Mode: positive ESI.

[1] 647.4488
193.0478 12
211.0561 78 C8H12NaO5+
212.0644 10
213.0825 10
363.1681 8
391.2735 9
474.2901 11
475.2973 16
476.3067 9
535.3205 20 C28H48NaO8+
536.3597 8
587.4076 16
587.4373 24
647.4509 100 C36H64NaO8+ (precursor)
What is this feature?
C36H64NaO8+; most likely C36H64O8 as [M+Na]+. No structure assigned. A better scan would help confirm this. Retention time: 9.4 min.

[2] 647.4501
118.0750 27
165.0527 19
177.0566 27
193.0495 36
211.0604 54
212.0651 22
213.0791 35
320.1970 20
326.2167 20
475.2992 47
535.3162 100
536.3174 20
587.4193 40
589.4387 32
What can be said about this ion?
Ion formula probably C36H64NaO8+. A better scan would help confirm this. Retention time: 9.5 min.

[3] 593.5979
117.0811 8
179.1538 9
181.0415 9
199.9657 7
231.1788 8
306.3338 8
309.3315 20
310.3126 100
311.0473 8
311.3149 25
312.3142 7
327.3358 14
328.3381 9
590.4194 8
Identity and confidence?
Ion formula probably C38H77N2O2+. A better scan would help confirm this. Retention time: 9.5 min.

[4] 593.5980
126.0645 4
155.0690 4
214.1010 3
223.0894 4
282.2781 4
309.3224 18
310.3089 100 C20H40NO+
311.3123 35
327.3319 16
328.3400 8
374.3130 3
471.3139 3
547.2230 4
593.5976 4 C38H77N2O2+ (precursor)
Annotation?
Ion formula probably C38H77N2O2+. A better scan would help confirm this. Retention time: 9.5 min.
Candidates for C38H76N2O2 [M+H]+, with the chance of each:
CCCCCCCCCCCCCCCCCC(=O)NCCNC(=O)CCCCCCCCCCCCCCCCC (0.31)
CC(C)CCCCCCCCCCCCCCC(=O)NCCNC(=O)CCCCCCCCCCCCCCC(C)C (0.05)
not listed (0.64)

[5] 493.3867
107.0854 8 C8H11+
189.0815 8
223.1286 11 C11H20NaO3+
269.1363 30
316.8214 7
318.7898 6
319.7873 5
334.1038 5
381.2596 100 C20H38NaO5+
382.2602 31
406.7730 6
408.7866 9
409.7849 5
493.3822 88 C28H54NaO5+ (precursor)
What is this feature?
C28H54NaO5+; most likely C28H54O5 as [M+Na]+. No structure assigned. A better scan would help confirm this. Retention time: 9.5 min.
Candidates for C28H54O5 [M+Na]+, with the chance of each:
2-ethylhexyl 6-[6-(2-ethylhexoxy)-6-oxohexoxy]hexanoate, CCCCC(CC)COC(=O)CCCCCOCCCCCC(=O)OCC(CC)CCCC (0.17)
not listed (0.83)

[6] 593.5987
309.3320 19
310.2603 5
310.3113 100 C20H40NO+
311.3134 17
312.3198 4
327.3390 23 C20H43N2O+
328.3375 3
421.1624 3
Best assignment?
C38H77N2O2+; most likely C38H76N2O2 as [M+H]+. No structure assigned. A better scan would help confirm this. Retention time: 9.5 min.
Candidates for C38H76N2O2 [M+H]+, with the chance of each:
CCCCCCCCCCCCCCCCCC(=O)NCCNC(=O)CCCCCCCCCCCCCCCCC (0.24)
CC(C)CCCCCCCCCCCCCCC(=O)NCCNC(=O)CCCCCCCCCCCCCCC(C)C (0.06)
not listed (0.70)

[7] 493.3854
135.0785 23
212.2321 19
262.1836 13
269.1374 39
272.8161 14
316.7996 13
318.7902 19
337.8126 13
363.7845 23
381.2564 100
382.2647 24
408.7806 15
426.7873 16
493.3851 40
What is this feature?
Ion formula probably C28H54NaO5+. A better scan would help confirm this. Much of the strong signal is not assigned to this ion. Retention time: 9.6 min.

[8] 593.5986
309.3267 17 C20H41N2+
310.2650 4
310.3098 100 C20H40NO+
311.3147 36
312.3088 4
327.2997 4
327.3392 27
328.3373 7
338.3378 3
593.5978 3 C38H77N2O2+ (precursor)
Which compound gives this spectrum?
Ion formula probably C38H77N2O2+. A better scan would help confirm this. Retention time: 9.6 min.
Candidates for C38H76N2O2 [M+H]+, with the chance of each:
CCCCCCCCCCCCCCCCCC(=O)NCCNC(=O)CCCCCCCCCCCCCCCCC (0.31)
CC(C)CCCCCCCCCCCCCCC(=O)NCCNC(=O)CCCCCCCCCCCCCCC(C)C (0.05)
not listed (0.64)

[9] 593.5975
309.3253 24 C20H41N2+
310.3093 100 C20H40NO+
311.3145 20
312.3163 4
327.3349 12 C20H43N2O+
593.6025 3 C38H77N2O2+ (precursor)
Which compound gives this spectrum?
Ion formula probably C38H77N2O2+. A better scan would help confirm this. Retention time: 9.6 min.
Candidates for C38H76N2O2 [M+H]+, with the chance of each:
CCCCCCCCCCCCCCCCCC(=O)NCCNC(=O)CCCCCCCCCCCCCCCCC (0.31)
CC(C)CCCCCCCCCCCCCCC(=O)NCCNC(=O)CCCCCCCCCCCCCCC(C)C (0.05)
not listed (0.64)

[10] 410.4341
206.0956 10
213.0403 10
226.9390 6
256.2676 9
277.1325 4
284.2922 100 C18H38NO+
284.7023 3
285.2903 26
324.7087 5
326.3486 14
408.4320 9
Identity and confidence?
Composition C27H56NO+; not identified further. A better scan would help confirm this. Retention time: 9.6 min.
Candidates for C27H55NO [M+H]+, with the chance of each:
N-(7-methyloctyl)octadecanamide, CCCCCCCCCCCCCCCCCC(=O)NCCCCCCC(C)C (0.07)
N-nonyloctadecanamide, CCCCCCCCCCCCCCCCCC(=O)NCCCCCCCCC (0.05)
not listed (0.88)

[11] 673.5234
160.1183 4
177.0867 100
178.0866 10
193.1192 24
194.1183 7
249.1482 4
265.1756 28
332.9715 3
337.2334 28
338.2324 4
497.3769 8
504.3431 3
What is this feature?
Formula candidates: C35H75N2NaO6P+ (score 0.13, explains 91%); C37H74N2O6P+ (score 0.11, explains 88%); C39H69N4O5+ (score 0.09, explains 85%). Retention time: 9.7 min.

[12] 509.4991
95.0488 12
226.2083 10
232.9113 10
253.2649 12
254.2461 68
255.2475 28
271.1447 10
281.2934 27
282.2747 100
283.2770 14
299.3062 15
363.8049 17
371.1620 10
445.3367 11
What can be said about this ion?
Ion formula probably C32H65N2O2+. A better scan would help confirm this. Retention time: 9.7 min.

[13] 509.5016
135.1284 7
180.9942 8
215.0864 8
226.2141 14 C14H28NO+
227.2151 7
254.2095 12 C15H28NO2+
254.2468 82 C16H32NO+
255.2498 20
271.2751 14 C16H35N2O+
281.2943 21 C18H37N2+
282.2131 11
282.2745 100
283.2766 10
287.0904 7
Which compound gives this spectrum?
C32H65N2O2+; most likely C32H64N2O2 as [M+H]+. No structure assigned. Likely class: Fatty Acyls. A better scan would help confirm this. Retention time: 9.7 min.
Candidates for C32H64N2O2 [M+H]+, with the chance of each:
N-[2-(tetradecanoylamino)ethyl]hexadecanamide, CCCCCCCCCCCCCCCC(=O)NCCNC(=O)CCCCCCCCCCCCC (0.45)
not listed (0.55)

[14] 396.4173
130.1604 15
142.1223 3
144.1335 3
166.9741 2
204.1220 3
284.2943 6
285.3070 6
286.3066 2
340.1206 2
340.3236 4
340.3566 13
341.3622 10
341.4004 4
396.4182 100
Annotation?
Ion formula probably C26H54NO+. Retention time: 9.8 min.

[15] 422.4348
115.9634 4
119.9562 5
141.0685 5
144.1411 4
146.0694 3
162.0549 3
167.9934 4
199.0206 3
212.1976 3
340.3568 100 C22H46NO+
341.3552 18
413.0864 3
422.4325 31 C28H56NO+ (precursor)
Annotation?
Ion formula probably C28H56NO+. A better scan would help confirm this. Retention time: 9.9 min.
Candidates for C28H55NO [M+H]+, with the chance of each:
N-cyclohexyldocosanamide, CCCCCCCCCCCCCCCCCCCCCC(=O)NC1CCCCC1 (0.29)
not listed (0.71)

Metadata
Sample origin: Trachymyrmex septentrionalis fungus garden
Acquired on: maXis
Extract: DCM:MeOH 2:1
Method: C18 UHPLC, maXis Q-TOF ESI
Material: fungus garden
Study: 20180213 NSF FGA metadata MassIVE
Accession: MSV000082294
